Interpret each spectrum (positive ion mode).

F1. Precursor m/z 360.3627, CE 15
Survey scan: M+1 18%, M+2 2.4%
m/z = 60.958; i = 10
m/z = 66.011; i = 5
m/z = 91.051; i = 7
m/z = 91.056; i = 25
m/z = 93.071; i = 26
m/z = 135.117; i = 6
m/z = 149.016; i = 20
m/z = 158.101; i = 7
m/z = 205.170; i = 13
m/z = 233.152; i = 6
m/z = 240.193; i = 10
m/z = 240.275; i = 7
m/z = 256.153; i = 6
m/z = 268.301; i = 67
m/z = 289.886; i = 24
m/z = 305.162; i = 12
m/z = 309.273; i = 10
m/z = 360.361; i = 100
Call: Tentatively Cetalkonium, CCCCCCCCCCCCCCCC[N+](C)(C)Cc1ccccc1 or a related isomer (C25H46N, [M]+). Retention time: 13.5 min.

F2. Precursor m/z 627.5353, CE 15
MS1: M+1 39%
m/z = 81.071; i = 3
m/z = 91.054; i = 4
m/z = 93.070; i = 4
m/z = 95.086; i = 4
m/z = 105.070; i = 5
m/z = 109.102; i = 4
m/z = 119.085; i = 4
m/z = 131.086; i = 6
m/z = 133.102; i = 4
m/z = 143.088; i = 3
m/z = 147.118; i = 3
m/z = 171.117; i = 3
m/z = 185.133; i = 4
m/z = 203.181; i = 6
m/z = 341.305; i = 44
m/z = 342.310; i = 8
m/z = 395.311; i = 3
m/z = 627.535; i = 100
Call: Ion formula probably C41H71O4+. Retention time: 13.5 min.
Peak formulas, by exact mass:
81.071: C6H9+
91.054: C7H7+
93.070: C7H9+
95.086: C7H11+
105.070: C8H9+
109.102: C8H13+
119.085: C9H11+
131.086: C10H11+
133.102: C10H13+
147.118: C11H15+
171.117: C13H15+
185.133: C14H17+
203.181: C15H23+
341.305: C21H41O3+
395.311: C24H43O4+
627.535: precursor

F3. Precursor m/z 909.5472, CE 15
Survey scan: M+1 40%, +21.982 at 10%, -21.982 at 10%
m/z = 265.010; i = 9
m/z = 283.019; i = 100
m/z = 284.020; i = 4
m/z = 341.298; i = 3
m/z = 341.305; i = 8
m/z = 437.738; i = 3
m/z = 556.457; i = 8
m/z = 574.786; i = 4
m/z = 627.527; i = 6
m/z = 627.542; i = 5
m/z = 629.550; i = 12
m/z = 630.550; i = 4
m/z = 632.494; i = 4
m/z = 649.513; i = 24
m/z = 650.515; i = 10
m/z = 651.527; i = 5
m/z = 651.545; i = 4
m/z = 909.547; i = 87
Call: Likely the lipid PI 38:4 (C47H83O13P, [M+Na]+). Retention time: 13.5 min.
Peak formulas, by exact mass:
341.305: C21H41O3+
909.547: precursor

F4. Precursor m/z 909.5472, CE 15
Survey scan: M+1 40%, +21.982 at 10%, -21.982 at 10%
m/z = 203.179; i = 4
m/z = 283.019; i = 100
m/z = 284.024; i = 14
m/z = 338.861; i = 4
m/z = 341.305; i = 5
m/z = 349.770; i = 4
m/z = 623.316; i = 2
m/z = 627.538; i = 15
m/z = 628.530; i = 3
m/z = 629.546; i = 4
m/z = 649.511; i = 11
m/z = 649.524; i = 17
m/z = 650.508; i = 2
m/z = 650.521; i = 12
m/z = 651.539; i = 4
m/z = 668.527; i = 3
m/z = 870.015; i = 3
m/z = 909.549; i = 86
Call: Ion formula probably C47H83NaO13P+. This scan alone may not settle the call. Retention time: 13.5 min.
Peak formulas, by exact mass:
341.305: C21H41O3+
909.549: precursor

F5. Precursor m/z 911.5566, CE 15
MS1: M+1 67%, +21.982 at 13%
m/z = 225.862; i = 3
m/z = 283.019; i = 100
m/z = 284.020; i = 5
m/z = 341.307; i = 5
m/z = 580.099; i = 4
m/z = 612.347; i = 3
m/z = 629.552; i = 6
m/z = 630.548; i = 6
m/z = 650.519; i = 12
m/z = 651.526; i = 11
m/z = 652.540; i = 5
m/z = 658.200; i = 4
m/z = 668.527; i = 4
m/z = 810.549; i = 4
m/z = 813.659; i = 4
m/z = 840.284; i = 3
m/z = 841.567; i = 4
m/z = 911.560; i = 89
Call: Likely the lipid PI 38:3 (C47H85O13P, [M+Na]+). Retention time: 13.5 min.
Peak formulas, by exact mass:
341.307: C21H41O3+
911.560: precursor

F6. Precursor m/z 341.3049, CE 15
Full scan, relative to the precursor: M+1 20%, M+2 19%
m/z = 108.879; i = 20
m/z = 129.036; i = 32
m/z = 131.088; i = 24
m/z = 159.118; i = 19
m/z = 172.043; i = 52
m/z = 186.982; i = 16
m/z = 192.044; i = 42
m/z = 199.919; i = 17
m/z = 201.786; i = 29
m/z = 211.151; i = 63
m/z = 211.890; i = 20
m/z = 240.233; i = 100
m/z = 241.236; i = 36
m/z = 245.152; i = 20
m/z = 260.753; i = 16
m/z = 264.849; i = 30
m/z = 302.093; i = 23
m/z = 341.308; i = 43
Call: Ion formula probably C21H41O3+. May be an in-source fragment. Much of the strong signal is not assigned to this ion. Retention time: 13.5 min.

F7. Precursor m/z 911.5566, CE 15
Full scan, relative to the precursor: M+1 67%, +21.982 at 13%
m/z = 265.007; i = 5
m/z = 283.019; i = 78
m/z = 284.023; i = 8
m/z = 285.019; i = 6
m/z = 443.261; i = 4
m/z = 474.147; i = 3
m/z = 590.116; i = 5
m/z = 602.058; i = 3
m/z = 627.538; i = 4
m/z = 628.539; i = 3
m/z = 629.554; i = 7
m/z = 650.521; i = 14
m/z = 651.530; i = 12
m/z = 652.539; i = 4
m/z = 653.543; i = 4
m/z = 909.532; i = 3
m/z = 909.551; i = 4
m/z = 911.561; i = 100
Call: Tentatively the lipid PI 38:4 (C47H83O13P, [M+Na]+). What was isolated is the M+2 isotope of that ion. Retention time: 13.5 min.

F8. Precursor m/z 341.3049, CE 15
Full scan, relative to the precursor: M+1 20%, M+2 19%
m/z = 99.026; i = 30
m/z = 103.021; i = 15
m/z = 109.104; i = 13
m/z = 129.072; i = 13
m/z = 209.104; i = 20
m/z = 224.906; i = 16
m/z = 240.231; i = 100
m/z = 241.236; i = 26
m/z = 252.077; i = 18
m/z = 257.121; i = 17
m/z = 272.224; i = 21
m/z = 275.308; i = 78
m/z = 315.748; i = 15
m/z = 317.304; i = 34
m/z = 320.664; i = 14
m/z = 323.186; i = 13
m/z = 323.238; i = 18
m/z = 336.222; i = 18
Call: Ion formula probably C21H41O3+. May be an in-source fragment. Much of the strong signal is not assigned to this ion. Retention time: 13.5 min.

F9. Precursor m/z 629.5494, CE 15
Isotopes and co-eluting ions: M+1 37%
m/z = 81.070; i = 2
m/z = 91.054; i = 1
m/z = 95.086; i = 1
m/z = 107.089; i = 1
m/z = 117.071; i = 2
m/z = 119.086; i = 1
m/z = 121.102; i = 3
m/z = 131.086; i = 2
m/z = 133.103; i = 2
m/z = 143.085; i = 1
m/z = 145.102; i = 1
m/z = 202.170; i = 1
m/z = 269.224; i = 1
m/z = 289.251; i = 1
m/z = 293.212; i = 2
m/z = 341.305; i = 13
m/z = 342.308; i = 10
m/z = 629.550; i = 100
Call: Ranked ion formulas (unconfirmed): C41H73O4+ (score 0.62, explains 88%). If right, neutral C41H72O4, [M+H]+. Assuming C41H73O4+: fragment formulas: 341.305 C21H41O3+, 293.212 C18H29O3+, 289.251 C20H33O+, 269.224 C20H29+, 145.102 C11H13+, 143.085 C11H11+, 131.086 C10H11+, 121.102 C9H13+, 119.086 C9H11+, 117.071 C9H9+, 95.086 C7H11+, 91.054 C7H7+, 81.070 C6H9+. Retention time: 13.5 min.

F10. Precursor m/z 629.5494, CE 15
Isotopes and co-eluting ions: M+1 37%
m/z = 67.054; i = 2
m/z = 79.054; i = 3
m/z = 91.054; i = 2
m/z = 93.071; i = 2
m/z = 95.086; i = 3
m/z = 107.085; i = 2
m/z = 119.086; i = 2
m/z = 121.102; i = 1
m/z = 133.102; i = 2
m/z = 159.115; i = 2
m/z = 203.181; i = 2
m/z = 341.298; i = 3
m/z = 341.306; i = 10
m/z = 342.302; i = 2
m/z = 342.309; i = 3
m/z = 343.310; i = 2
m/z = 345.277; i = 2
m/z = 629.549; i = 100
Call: No confident match or formula. Retention time: 13.5 min.

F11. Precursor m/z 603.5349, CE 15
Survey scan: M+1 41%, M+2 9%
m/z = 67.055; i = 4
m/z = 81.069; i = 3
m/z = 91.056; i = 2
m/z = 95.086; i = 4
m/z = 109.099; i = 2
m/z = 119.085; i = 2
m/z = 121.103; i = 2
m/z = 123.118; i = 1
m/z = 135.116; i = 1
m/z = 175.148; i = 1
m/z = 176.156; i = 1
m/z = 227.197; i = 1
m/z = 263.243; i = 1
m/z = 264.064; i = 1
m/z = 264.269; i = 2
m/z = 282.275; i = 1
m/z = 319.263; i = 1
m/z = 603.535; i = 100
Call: No confident match or formula. Retention time: 13.5 min.

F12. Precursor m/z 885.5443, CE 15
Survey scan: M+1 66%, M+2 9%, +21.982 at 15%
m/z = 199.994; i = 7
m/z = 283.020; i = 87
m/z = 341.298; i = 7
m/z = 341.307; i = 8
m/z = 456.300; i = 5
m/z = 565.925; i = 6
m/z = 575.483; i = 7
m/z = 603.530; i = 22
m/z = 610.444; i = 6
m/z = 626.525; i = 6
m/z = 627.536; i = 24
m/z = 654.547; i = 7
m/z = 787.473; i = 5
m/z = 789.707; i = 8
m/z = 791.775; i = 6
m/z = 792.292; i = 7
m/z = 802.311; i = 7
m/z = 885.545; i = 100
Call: Ion formula probably C45H83NaO13P+. Retention time: 13.5 min.
Peak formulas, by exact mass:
341.307: C21H41O3+
885.545: precursor

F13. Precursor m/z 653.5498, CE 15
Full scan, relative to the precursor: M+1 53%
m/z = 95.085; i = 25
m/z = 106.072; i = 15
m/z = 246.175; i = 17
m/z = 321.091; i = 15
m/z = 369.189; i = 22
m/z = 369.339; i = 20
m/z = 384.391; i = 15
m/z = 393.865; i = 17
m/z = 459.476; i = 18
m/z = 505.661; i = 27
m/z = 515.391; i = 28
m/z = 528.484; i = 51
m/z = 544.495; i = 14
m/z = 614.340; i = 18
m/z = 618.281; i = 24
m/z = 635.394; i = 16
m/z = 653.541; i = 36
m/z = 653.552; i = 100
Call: No confident match or formula. Retention time: 13.5 min.

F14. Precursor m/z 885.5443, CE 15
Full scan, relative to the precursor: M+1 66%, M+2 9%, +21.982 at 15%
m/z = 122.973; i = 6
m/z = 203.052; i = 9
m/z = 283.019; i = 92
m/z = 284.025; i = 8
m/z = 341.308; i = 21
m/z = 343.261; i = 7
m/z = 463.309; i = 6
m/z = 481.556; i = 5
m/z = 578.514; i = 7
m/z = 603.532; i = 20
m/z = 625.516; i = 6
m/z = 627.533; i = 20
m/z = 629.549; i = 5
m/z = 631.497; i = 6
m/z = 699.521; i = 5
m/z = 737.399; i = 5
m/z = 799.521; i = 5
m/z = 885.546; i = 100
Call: Likely formula C45H83O13P ([M+Na]+, ion C45H83NaO13P+). Class: Glycerophospholipids. Retention time: 13.5 min.

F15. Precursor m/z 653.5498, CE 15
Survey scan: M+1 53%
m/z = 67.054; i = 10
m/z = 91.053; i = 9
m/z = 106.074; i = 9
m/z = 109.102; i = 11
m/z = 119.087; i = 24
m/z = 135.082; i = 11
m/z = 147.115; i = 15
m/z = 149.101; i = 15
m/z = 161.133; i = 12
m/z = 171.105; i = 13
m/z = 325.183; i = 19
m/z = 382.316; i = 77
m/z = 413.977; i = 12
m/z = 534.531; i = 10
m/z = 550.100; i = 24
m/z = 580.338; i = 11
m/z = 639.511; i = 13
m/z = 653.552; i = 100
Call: Unknown. Retention time: 13.5 min.

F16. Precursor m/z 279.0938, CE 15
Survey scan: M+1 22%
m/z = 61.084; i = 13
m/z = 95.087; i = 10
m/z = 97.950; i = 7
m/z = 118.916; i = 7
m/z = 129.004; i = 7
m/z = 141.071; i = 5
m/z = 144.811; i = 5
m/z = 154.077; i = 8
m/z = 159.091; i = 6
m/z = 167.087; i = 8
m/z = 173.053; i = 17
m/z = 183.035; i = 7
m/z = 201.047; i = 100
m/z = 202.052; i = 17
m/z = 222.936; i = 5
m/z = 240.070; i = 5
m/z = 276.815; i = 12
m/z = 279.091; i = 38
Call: [M+H]+ of C18H15OP, probably Triphenylphosphine oxide, O=P(c1ccccc1)(c1ccccc1)c1ccccc1. Retention time: 13.6 min.
Possible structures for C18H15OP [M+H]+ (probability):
Triphenylphosphine oxide, O=P(c1ccccc1)(c1ccccc1)c1ccccc1 88%
other 12%
Peak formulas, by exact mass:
201.047: C12H10OP+
279.091: precursor

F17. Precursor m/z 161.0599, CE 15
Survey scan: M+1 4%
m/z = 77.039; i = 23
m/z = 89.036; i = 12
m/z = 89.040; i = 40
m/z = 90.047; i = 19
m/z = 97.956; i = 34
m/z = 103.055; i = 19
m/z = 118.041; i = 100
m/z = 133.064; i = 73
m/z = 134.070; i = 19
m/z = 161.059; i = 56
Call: [M+H-H2O]+ of C10H10O3, probably 4-Methoxycinnamic acid, COc1ccc(C=CC(=O)O)cc1. Retention time: 13.6 min.
Possible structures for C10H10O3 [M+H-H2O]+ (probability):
4-Methoxycinnamic acid, COc1ccc(C=CC(=O)O)cc1 77%
3-Methoxycinnamic acid, COc1cccc(C=CC(=O)O)c1 3%
other 20%
Peak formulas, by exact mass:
77.039: C6H5+ phenyl
89.036: C7H5+
103.055: C8H7+
133.064: C9H9O+
161.059: precursor

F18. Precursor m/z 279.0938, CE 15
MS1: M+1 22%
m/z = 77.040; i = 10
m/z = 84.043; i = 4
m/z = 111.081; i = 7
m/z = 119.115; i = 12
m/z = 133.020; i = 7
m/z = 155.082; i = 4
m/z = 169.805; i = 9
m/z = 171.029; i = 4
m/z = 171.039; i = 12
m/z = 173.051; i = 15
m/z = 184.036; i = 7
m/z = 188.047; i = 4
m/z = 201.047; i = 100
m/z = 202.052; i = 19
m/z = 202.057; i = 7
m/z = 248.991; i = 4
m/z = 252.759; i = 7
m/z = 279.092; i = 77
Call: [M+H]+ of C18H15OP; best candidate, uncertain: Triphenylphosphine oxide, O=P(c1ccccc1)(c1ccccc1)c1ccccc1. Class: Benzene and substituted derivatives. This scan alone may not settle the call. Retention time: 13.6 min.
Possible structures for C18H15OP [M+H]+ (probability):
Triphenylphosphine oxide, O=P(c1ccccc1)(c1ccccc1)c1ccccc1 58%
other 42%
Peak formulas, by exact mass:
201.047: C12H10OP+
279.092: precursor

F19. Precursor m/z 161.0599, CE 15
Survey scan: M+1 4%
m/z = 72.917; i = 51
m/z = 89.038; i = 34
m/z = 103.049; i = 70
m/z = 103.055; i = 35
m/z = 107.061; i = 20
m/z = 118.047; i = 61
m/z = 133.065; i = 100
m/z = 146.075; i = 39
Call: Ion formula probably C10H9O2+. Much of the strong signal is not assigned to this ion. Retention time: 13.6 min.

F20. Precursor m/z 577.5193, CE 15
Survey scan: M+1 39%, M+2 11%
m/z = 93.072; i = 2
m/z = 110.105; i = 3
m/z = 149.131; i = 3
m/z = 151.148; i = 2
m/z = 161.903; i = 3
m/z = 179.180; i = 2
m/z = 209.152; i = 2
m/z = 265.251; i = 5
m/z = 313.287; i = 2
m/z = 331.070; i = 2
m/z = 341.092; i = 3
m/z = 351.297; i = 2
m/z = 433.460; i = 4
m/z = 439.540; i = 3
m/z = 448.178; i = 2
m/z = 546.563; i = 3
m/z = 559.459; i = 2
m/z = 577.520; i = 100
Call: Ion formula probably C37H69O4+. This scan alone may not settle the call. Retention time: 13.6 min.

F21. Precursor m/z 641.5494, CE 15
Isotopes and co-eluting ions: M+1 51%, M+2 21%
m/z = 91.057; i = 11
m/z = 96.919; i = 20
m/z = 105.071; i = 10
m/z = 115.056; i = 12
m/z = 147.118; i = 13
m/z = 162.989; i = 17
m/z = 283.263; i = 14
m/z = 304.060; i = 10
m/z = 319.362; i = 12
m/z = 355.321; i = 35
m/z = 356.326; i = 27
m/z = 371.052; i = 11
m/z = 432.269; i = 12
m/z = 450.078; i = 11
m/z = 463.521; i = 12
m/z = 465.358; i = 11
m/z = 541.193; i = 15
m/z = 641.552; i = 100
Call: Unassigned. Retention time: 13.6 min.

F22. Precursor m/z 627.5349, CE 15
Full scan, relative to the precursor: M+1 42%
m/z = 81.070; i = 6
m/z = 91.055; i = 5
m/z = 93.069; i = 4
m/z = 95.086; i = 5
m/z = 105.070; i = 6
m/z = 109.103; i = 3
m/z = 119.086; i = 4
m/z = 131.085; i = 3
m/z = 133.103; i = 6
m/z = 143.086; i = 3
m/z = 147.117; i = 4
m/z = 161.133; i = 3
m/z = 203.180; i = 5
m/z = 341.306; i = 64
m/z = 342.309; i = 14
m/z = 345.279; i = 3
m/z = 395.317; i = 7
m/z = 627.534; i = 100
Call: Ion formula probably C41H71O4+. Retention time: 13.6 min.
Peak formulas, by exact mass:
81.070: C6H9+
91.055: C7H7+
93.069: C7H9+
95.086: C7H11+
105.070: C8H9+
119.086: C9H11+
131.085: C10H11+
143.086: C11H11+
147.117: C11H15+
161.133: C12H17+
203.180: C15H23+
341.306: C21H41O3+
345.279: C23H37O2+
395.317: C24H43O4+
627.534: precursor

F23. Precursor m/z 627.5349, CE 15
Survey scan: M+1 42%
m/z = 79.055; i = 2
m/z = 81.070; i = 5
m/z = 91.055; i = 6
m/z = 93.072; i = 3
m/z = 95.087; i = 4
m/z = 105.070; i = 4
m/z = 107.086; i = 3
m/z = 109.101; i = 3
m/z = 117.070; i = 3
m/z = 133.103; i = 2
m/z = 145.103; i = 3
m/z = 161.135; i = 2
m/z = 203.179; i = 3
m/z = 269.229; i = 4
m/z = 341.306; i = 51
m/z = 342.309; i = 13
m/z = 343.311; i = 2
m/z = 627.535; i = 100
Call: Ion formula probably C41H71O4+. Retention time: 13.6 min.
Peak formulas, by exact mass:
79.055: C6H7+
81.070: C6H9+
91.055: C7H7+
95.087: C7H11+
105.070: C8H9+
107.086: C8H11+
109.101: C8H13+
117.070: C9H9+
203.179: C15H23+
341.306: C21H41O3+
627.535: precursor

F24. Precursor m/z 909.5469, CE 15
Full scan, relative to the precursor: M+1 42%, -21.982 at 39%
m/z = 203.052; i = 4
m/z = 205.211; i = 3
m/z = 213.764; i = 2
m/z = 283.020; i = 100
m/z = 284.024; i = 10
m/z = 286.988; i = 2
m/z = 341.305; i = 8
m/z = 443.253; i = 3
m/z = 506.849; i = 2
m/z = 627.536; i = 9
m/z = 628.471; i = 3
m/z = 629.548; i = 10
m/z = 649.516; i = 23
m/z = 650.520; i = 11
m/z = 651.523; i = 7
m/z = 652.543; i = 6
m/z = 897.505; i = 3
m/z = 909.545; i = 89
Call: Ion formula probably C47H83NaO13P+. This scan alone may not settle the call. Retention time: 13.7 min.
Peak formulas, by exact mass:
341.305: C21H41O3+
909.545: precursor

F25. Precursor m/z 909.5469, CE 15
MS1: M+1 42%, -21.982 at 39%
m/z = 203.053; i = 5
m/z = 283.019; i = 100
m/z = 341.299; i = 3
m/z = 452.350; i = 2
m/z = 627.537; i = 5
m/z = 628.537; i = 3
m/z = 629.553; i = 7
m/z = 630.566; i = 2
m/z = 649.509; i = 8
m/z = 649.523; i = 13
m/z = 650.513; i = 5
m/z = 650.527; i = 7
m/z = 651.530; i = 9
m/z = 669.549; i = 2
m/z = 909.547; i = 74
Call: Ion formula probably C47H83NaO13P+. This scan alone may not settle the call. Retention time: 13.7 min.

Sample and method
MS platform: Waters SYNAPT G2-S
